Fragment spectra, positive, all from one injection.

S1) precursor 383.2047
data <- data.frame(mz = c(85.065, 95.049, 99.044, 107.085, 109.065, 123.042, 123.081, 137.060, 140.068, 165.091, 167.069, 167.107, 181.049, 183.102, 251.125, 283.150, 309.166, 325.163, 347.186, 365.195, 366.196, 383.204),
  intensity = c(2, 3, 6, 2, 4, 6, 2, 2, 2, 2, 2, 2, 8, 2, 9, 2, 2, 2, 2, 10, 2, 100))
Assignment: Best ion formula, uncertain: C18H32NaO7+. Confidence 0.57. Retention time: 128 s.
Peak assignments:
- 85.065: C5H9O+
- 95.049: C6H7O+
- 99.044: C5H7O2+
- 107.085: C8H11+
- 109.065: C7H9O+
- 123.042: C5H8NaO2+
- 123.081: C8H11O+
- 137.060: C8H9O2+
- 165.091: C10H13O2+
- 167.069: C9H11O3+
- 167.107: C10H15O2+
- 181.049: C9H9O4+
- 183.102: C10H15O3+
- 251.125: C12H20NaO4+
- 283.150: C13H24NaO5+
- 309.166: C15H26NaO5+
- 365.195: C18H30NaO6+
- 383.204: C18H32NaO7+ (precursor)

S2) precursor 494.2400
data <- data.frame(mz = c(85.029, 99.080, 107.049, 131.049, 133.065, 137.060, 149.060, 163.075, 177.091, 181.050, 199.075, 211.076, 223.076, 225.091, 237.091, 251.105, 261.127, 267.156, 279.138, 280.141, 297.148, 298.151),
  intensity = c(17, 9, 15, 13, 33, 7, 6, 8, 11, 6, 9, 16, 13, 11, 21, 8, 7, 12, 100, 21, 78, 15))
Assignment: C25H36NO9+; most likely C25H32O9 as [M+NH4]+. No structure assigned. Confidence 0.85. Retention time: 129 s.
Peak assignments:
- 85.029: C4H5O2+
- 99.080: C6H11O+
- 107.049: C7H7O+
- 131.049: C9H7O+
- 133.065: C9H9O+
- 137.060: C8H9O2+
- 149.060: C9H9O2+
- 163.075: C10H11O2+
- 177.091: C11H13O2+
- 181.050: C9H9O4+
- 199.075: C13H11O2+
- 211.076: C14H11O2+
- 223.076: C15H11O2+
- 225.091: C15H13O2+
- 237.091: C16H13O2+
- 251.105: C17H15O2+
- 261.127: C19H17O+
- 297.148: C19H21O3+

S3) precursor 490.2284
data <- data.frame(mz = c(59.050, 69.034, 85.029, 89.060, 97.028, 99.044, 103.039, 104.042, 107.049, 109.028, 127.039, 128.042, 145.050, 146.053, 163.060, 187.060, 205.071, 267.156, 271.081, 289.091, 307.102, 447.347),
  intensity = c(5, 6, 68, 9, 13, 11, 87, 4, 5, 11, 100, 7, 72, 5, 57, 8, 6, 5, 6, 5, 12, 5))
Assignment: [M+NH4]+ of C22H32O11; a weak lead is CC(CCc1ccc(O)cc1)OC1OC(COC(=O)CC(C)(O)CC(=O)O)C(O)C(O)C1O or something close to it. Confidence 0.51. Retention time: 129 s.
Peak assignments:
- 59.050: C3H7O+
- 69.034: C4H5O+
- 85.029: C4H5O2+
- 89.060: C4H9O2+
- 97.028: C5H5O2+
- 99.044: C5H7O2+
- 103.039: C4H7O3+
- 107.049: C7H7O+
- 109.028: C6H5O2+
- 127.039: C6H7O3+
- 145.050: C6H9O4+
- 163.060: C6H11O5+
- 187.060: C8H11O5+
- 205.071: C8H13O6+
- 271.081: C12H15O7+
- 289.091: C12H17O8+
- 307.102: C12H19O9+
Ranked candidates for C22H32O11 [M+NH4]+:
- CC(CCc1ccc(O)cc1)OC1OC(COC(=O)CC(C)(O)CC(=O)O)C(O)C(O)C1O 0.24
- not listed 0.76

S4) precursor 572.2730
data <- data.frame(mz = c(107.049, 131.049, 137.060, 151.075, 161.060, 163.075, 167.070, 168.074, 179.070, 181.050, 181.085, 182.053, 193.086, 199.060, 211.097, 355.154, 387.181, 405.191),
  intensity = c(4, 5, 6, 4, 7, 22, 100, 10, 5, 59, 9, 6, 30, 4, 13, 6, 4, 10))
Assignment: [M+NH4]+ of C27H38O12; a weak lead is Ssioriside, COc1cc(CC(CO)C(COC2OCC(O)C(O)C2O)Cc2cc(OC)c(O)c(OC)c2)cc(OC)c1O or something close to it. Likely class: Lignan glycosides. Confidence 0.66. Retention time: 129 s.
Peak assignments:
- 107.049: C7H7O+
- 131.049: C9H7O+
- 137.060: C8H9O2+
- 151.075: C9H11O2+
- 161.060: C10H9O2+
- 163.075: C10H11O2+
- 167.070: C9H11O3+
- 179.070: C10H11O3+
- 181.050: C9H9O4+
- 181.085: C10H13O3+
- 193.086: C11H13O3+
- 199.060: C9H11O5+
- 211.097: C11H15O4+
- 405.191: C22H29O7+
Ranked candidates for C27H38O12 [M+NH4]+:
- Ssioriside, COc1cc(CC(CO)C(COC2OCC(O)C(O)C2O)Cc2cc(OC)c(O)c(OC)c2)cc(OC)c1O 0.66
- not listed 0.34

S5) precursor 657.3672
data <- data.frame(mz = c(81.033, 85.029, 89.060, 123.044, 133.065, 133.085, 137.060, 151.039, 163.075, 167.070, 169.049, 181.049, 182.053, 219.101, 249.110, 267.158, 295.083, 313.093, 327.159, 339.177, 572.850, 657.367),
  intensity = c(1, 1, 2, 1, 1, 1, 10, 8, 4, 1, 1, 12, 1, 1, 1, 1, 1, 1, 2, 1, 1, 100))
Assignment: Likely HO-PEG14-OH, OCCOCCOCCOCCOCCOCCOCCOCCOCCOCCOCCOCCOCCOCCO (C28H58O15, [M+Na]+). This scan alone may not settle the call. Confidence 0.72. Retention time: 130 s.
Peak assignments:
- 81.033: C5H5O+
- 85.029: C4H5O2+
- 89.060: C4H9O2+ (piece *CCOCCO)
- 123.044: C7H7O2+
- 133.065: C9H9O+
- 133.085: C6H13O3+ (piece *CCOCCOCCO)
- 137.060: C8H9O2+
- 151.039: C8H7O3+
- 163.075: C10H11O2+
- 167.070: C9H11O3+
- 169.049: C8H9O4+
- 181.049: C9H9O4+
- 295.083: C14H15O7+
- 313.093: C14H17O8+
- 327.159: C20H23O4+
- 657.367: C28H58NaO15+ (precursor)
Ranked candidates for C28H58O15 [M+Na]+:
- HO-PEG14-OH, OCCOCCOCCOCCOCCOCCOCCOCCOCCOCCOCCOCCOCCOCCO 0.72
- not listed 0.28

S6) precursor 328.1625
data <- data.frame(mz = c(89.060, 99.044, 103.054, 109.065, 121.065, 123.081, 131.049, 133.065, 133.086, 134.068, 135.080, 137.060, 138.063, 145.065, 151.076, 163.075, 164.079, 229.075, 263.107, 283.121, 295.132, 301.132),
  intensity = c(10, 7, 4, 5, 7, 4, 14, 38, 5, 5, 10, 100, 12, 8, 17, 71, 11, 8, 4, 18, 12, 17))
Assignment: Best ion formula, uncertain: C20H23O4+. The selected precursor is its M+1 isotope peak. Confidence 0.70. Retention time: 131 s.

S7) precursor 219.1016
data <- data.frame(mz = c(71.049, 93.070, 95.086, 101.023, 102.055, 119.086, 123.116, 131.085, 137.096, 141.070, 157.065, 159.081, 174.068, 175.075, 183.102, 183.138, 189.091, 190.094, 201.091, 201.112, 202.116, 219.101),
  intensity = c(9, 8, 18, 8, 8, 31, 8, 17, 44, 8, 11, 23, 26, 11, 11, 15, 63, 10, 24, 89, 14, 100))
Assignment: Composition C13H15O3+; not identified further. Confidence 1.00. Retention time: 131 s.
Peak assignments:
- 71.049: C4H7O+
- 93.070: C7H9+
- 95.086: C7H11+
- 101.023: C4H5O3+
- 119.086: C9H11+
- 131.085: C10H11+
- 137.096: C9H13O+
- 141.070: C11H9+
- 157.065: C11H9O+
- 159.081: C11H11O+
- 174.068: C11H10O2+•
- 175.075: C11H11O2+
- 189.091: C12H13O2+
- 201.091: C13H13O2+
- 219.101: C13H15O3+ (precursor)

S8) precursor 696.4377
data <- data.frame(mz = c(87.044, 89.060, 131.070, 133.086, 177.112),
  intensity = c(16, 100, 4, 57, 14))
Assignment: Likely HO-PEG15-OH, OCCOCCOCCOCCOCCOCCOCCOCCOCCOCCOCCOCCOCCOCCOCCO (C30H62O16, [M+NH4]+). Likely class: Organooxygen compounds. Confidence 0.89. Retention time: 132 s.
Peak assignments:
- 87.044: C4H7O2+
- 89.060: C4H9O2+ (piece *CCOCCO)
- 131.070: C6H11O3+
- 133.086: C6H13O3+ (piece *CCOCCOCCO)
- 177.112: C8H17O4+ (piece *CCOCCOCCOCCO)
Ranked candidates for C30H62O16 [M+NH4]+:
- HO-PEG15-OH, OCCOCCOCCOCCOCCOCCOCCOCCOCCOCCOCCOCCOCCOCCOCCO 0.89
- not listed 0.11

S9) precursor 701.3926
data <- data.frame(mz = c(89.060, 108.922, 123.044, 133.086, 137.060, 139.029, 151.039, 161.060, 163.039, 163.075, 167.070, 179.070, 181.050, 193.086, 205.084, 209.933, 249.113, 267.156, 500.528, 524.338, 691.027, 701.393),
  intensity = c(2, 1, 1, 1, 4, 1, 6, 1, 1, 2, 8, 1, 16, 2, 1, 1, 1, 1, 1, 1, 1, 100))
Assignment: Likely HO-PEG15-OH, OCCOCCOCCOCCOCCOCCOCCOCCOCCOCCOCCOCCOCCOCCOCCO (C30H62O16, [M+Na]+). Likely class: Organooxygen compounds. This ion alone may not settle the call. Confidence 0.83. Retention time: 132 s.
Peak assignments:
- 89.060: C4H9O2+ (piece *CCOCCO)
- 123.044: C7H7O2+
- 133.086: C6H13O3+ (piece *CCOCCOCCO)
- 137.060: C8H9O2+
- 151.039: C8H7O3+
- 161.060: C10H9O2+
- 163.039: C9H7O3+
- 163.075: C10H11O2+
- 167.070: C9H11O3+
- 179.070: C10H11O3+
- 181.050: C9H9O4+
- 193.086: C11H13O3+
- 249.113: C14H17O4+
- 701.393: C30H62NaO16+ (precursor)

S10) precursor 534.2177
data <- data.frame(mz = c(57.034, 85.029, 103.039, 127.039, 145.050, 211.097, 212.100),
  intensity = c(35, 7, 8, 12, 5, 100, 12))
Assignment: C23H36NO13+; most likely C23H32O13 as [M+NH4]+. No structure assigned. Confidence 0.89. Retention time: 134 s.
Peak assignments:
- 57.034: C3H5O+
- 85.029: C4H5O2+
- 103.039: C4H7O3+
- 127.039: C6H7O3+
- 145.050: C6H9O4+
- 211.097: C11H15O4+

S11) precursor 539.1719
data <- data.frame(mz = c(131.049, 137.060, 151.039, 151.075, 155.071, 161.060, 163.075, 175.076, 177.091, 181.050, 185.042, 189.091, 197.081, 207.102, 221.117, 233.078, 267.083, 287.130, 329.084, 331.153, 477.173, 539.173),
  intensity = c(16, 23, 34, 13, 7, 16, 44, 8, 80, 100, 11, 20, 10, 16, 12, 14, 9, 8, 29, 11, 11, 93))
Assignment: [M+Na]+ of C23H32O13; a weak lead is COc1cc(C=CCO)cc(OC)c1OC1OC(COC(=O)CC(C)(O)CC(=O)O)C(O)C(O)C1O or something close to it. Confidence 0.51. Retention time: 134 s.
Peak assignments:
- 131.049: C9H7O+
- 137.060: C8H9O2+
- 151.039: C8H7O3+
- 151.075: C9H11O2+
- 155.071: C8H11O3+
- 161.060: C10H9O2+
- 163.075: C10H11O2+
- 175.076: C11H11O2+
- 177.091: C11H13O2+
- 181.050: C9H9O4+
- 185.042: C6H10NaO5+
- 189.091: C12H13O2+
- 197.081: C10H13O4+
- 207.102: C12H15O3+
- 221.117: C13H17O3+
- 233.078: C11H14NaO4+
- 267.083: C11H16NaO6+
- 287.130: C17H19O4+
- 329.084: C12H18NaO9+
- 477.173: C22H30NaO10+
- 539.173: C23H32NaO13+ (precursor)
Ranked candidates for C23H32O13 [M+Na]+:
- COc1cc(C=CCO)cc(OC)c1OC1OC(COC(=O)CC(C)(O)CC(=O)O)C(O)C(O)C1O 0.41
- COC(=O)CCc1ccc(OC)cc1OC1OC(COC(=O)CC(C)(O)CC(=O)O)C(O)C(O)C1O 0.10
- not listed 0.49

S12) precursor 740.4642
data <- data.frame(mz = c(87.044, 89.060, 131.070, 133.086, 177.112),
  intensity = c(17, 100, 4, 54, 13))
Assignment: Likely HO-PEG16-OH, OCCOCCOCCOCCOCCOCCOCCOCCOCCOCCOCCOCCOCCOCCOCCOCCO (C32H66O17, [M+NH4]+). Likely class: Organooxygen compounds. Confidence 0.84. Retention time: 135 s.
Peak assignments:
- 87.044: C4H7O2+
- 89.060: C4H9O2+ (piece *CCOCCO)
- 131.070: C6H11O3+
- 133.086: C6H13O3+ (piece *CCOCCOCCO)
- 177.112: C8H17O4+ (piece *CCOCCOCCOCCO)
Ranked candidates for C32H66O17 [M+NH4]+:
- HO-PEG16-OH, OCCOCCOCCOCCOCCOCCOCCOCCOCCOCCOCCOCCOCCOCCOCCOCCO 0.84
- not listed 0.16

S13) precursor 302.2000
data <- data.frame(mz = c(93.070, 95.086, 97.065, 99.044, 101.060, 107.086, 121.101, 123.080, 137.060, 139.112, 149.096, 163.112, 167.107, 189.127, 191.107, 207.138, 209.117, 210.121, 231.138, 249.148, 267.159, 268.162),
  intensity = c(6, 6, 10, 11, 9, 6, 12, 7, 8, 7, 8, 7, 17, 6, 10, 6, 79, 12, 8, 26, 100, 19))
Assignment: Small ions: 121.101 C9H13+, 107.086 C8H11+, 95.086 C7H11+, 93.070 C7H9+. Retention time: 136 s.

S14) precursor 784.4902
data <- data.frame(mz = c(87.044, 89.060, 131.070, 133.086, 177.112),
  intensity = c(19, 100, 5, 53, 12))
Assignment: Likely HO-PEG17-OH, OCCOCCOCCOCCOCCOCCOCCOCCOCCOCCOCCOCCOCCOCCOCCOCCOCCO (C34H70O18, [M+NH4]+). Likely class: Organooxygen compounds. Confidence 0.87. Retention time: 137 s.
Peak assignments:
- 87.044: C4H7O2+
- 89.060: C4H9O2+ (piece *CCOCCO)
- 131.070: C6H11O3+
- 133.086: C6H13O3+ (piece *CCOCCOCCO)
- 177.112: C8H17O4+ (piece *CCOCCOCCOCCO)
Ranked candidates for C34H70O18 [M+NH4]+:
- HO-PEG17-OH, OCCOCCOCCOCCOCCOCCOCCOCCOCCOCCOCCOCCOCCOCCOCCOCCOCCO 0.87
- not listed 0.13

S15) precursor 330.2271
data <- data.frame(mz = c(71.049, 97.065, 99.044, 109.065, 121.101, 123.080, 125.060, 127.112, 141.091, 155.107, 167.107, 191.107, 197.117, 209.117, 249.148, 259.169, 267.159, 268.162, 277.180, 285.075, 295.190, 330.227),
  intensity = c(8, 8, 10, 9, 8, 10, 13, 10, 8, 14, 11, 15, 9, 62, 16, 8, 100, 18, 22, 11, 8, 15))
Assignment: C17H32NO5+; most likely C17H28O5 as [M+NH4]+. No structure assigned. Confidence 0.83. Retention time: 137 s.
Peak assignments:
- 71.049: C4H7O+
- 97.065: C6H9O+
- 99.044: C5H7O2+
- 109.065: C7H9O+
- 121.101: C9H13+
- 123.080: C8H11O+
- 125.060: C7H9O2+
- 127.112: C8H15O+
- 141.091: C8H13O2+
- 155.107: C9H15O2+
- 167.107: C10H15O2+
- 197.117: C11H17O3+
- 249.148: C15H21O3+
- 259.169: C17H23O2+
- 267.159: C15H23O4+
- 277.180: C17H25O3+
- 295.190: C17H27O4+
- 330.227: C17H32NO5+ (precursor)
Ranked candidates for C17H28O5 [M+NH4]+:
- Arteether, CCOC1OC2OC3(C)CCC4C(C)CCC(C1C)C24OO3 0.22
- not listed 0.78

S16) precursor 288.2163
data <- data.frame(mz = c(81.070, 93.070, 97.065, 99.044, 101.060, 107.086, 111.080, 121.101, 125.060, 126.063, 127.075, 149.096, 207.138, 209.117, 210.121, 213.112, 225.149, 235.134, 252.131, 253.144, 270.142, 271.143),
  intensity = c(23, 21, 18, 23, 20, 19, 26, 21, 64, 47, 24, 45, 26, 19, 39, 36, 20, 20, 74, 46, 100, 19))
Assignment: Best ion formula, uncertain: C15H30NO4+. This scan alone may not settle the call. Confidence 0.89. Retention time: 138 s.
Peak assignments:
- 81.070: C6H9+
- 93.070: C7H9+
- 97.065: C6H9O+
- 99.044: C5H7O2+
- 101.060: C5H9O2+
- 107.086: C8H11+
- 111.080: C7H11O+
- 121.101: C9H13+
- 125.060: C7H9O2+
- 127.075: C7H11O2+
- 149.096: C10H13O+
- 207.138: C13H19O2+
- 225.149: C13H21O3+

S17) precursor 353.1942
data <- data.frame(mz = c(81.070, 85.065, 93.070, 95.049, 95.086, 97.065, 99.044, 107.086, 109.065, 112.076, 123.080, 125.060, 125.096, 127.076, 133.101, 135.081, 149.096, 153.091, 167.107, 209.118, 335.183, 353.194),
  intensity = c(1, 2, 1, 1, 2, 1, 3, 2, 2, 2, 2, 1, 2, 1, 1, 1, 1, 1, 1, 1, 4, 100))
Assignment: C17H30NaO6+; most likely C17H30O6 as [M+Na]+. No structure assigned. This scan alone may not settle the call. Confidence 0.80. Retention time: 138 s.
Peak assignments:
- 81.070: C6H9+
- 85.065: C5H9O+
- 93.070: C7H9+
- 95.049: C6H7O+
- 95.086: C7H11+
- 97.065: C6H9O+
- 99.044: C5H7O2+
- 107.086: C8H11+
- 109.065: C7H9O+
- 123.080: C8H11O+
- 125.060: C7H9O2+
- 125.096: C8H13O+
- 127.076: C7H11O2+
- 133.101: C10H13+
- 135.081: C9H11O+
- 149.096: C10H13O+
- 153.091: C9H13O2+
- 167.107: C10H15O2+
- 209.118: C12H17O3+
- 335.183: C17H28NaO5+
- 353.194: C17H30NaO6+ (precursor)

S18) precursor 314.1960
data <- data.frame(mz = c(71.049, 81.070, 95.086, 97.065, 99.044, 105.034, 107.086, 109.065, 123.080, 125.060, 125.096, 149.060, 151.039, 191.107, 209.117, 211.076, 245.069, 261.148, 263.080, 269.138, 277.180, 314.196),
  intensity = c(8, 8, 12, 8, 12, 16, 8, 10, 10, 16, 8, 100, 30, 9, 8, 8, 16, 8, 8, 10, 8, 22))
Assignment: Best ion formula, uncertain: C16H28NO5+. Confidence 0.69. Retention time: 139 s.
Peak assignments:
- 71.049: C4H7O+
- 81.070: C6H9+
- 95.086: C7H11+
- 97.065: C6H9O+
- 99.044: C5H7O2+
- 105.034: C7H5O+
- 107.086: C8H11+
- 109.065: C7H9O+
- 123.080: C8H11O+
- 125.060: C7H9O2+
- 125.096: C8H13O+
- 149.060: C9H9O2+
- 151.039: C8H7O3+
- 209.117: C12H17O3+
- 261.148: C16H21O3+
- 269.138: C14H21O5+
- 314.196: C16H28NO5+ (precursor)

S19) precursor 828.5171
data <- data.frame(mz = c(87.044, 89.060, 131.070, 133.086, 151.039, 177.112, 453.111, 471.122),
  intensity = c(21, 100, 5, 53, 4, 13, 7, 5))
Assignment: Likely OCCOCCOCCOCCOCCOCCOCCOCCOCCOCCOCCOCCOCCOCCOCCOCCOCCOCCO (C36H74O19, [M+NH4]+). Likely class: Organooxygen compounds. Confidence 0.70. Retention time: 139 s.
Peak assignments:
- 87.044: C4H7O2+
- 89.060: C4H9O2+ (piece *CCOCCO)
- 131.070: C6H11O3+
- 133.086: C6H13O3+ (piece *CCOCCOCCO)
- 151.039: C8H7O3+
- 177.112: C8H17O4+ (piece *CCOCCOCCOCCO)
Ranked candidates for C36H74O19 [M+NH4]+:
- OCCOCCOCCOCCOCCOCCOCCOCCOCCOCCOCCOCCOCCOCCOCCOCCOCCOCCO 0.70
- not listed 0.30

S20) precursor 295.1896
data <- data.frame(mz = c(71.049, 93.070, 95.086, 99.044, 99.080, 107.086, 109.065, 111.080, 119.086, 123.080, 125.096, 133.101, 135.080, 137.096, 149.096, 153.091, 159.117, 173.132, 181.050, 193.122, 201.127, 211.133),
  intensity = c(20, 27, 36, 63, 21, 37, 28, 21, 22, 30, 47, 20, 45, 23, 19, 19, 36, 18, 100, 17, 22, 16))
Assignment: C17H27O4+; most likely C17H26O4 as [M+H]+. No structure assigned. Confidence 0.81. Retention time: 141 s.
Peak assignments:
- 71.049: C4H7O+
- 93.070: C7H9+
- 95.086: C7H11+
- 99.044: C5H7O2+
- 99.080: C6H11O+
- 107.086: C8H11+
- 109.065: C7H9O+
- 111.080: C7H11O+
- 119.086: C9H11+
- 123.080: C8H11O+
- 125.096: C8H13O+
- 133.101: C10H13+
- 135.080: C9H11O+
- 137.096: C9H13O+
- 149.096: C10H13O+
- 153.091: C9H13O2+
- 159.117: C12H15+
- 173.132: C13H17+
- 181.050: C9H9O4+
- 193.122: C12H17O2+
- 201.127: C14H17O+
- 211.133: C12H19O3+

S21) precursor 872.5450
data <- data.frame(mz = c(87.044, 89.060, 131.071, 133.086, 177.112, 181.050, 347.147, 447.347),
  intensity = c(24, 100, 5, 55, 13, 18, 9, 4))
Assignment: Likely OCCOCCOCCOCCOCCOCCOCCOCCOCCOCCOCCOCCOCCOCCOCCOCCOCCOCCOCCO (C38H78O20, [M+NH4]+). Likely class: Organooxygen compounds. Confidence 0.72. Retention time: 141 s.
Peak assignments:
- 87.044: C4H7O2+
- 89.060: C4H9O2+ (piece *CCOCCO)
- 131.071: C6H11O3+
- 133.086: C6H13O3+ (piece *CCOCCOCCO)
- 177.112: C8H17O4+ (piece *CCOCCOCCOCCO)
- 181.050: C9H9O4+
- 347.147: C19H23O6+
- 447.347: C28H47O4+
Ranked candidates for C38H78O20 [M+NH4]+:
- OCCOCCOCCOCCOCCOCCOCCOCCOCCOCCOCCOCCOCCOCCOCCOCCOCCOCCOCCO 0.72
- not listed 0.28

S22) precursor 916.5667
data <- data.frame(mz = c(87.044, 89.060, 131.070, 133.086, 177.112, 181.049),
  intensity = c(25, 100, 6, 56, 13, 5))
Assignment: Likely OCCOCCOCCOCCOCCOCCOCCOCCOCCOCCOCCOCCOCCOCCOCCOCCOCCOCCOCCOCCO (C40H82O21, [M+NH4]+). Likely class: Organooxygen compounds. This scan alone may not settle the call. Confidence 0.72. Retention time: 142 s.
Peak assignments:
- 87.044: C4H7O2+
- 89.060: C4H9O2+ (piece *CCOCCO)
- 131.070: C6H11O3+
- 133.086: C6H13O3+ (piece *CCOCCOCCO)
- 177.112: C8H17O4+ (piece *CCOCCOCCOCCO)
- 181.049: C9H9O4+
Ranked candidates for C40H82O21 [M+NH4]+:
- OCCOCCOCCOCCOCCOCCOCCOCCOCCOCCOCCOCCOCCOCCOCCOCCOCCOCCOCCOCCO 0.72
- not listed 0.28

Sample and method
Organism or sample type: Homo sapiens
Mass spectrometer: Q Exactive
Sample: material: arm skin swab; extract: ethanol-water (9:1); time: day 4; method: C18 reverse phase, positive ESI, Q Exactive
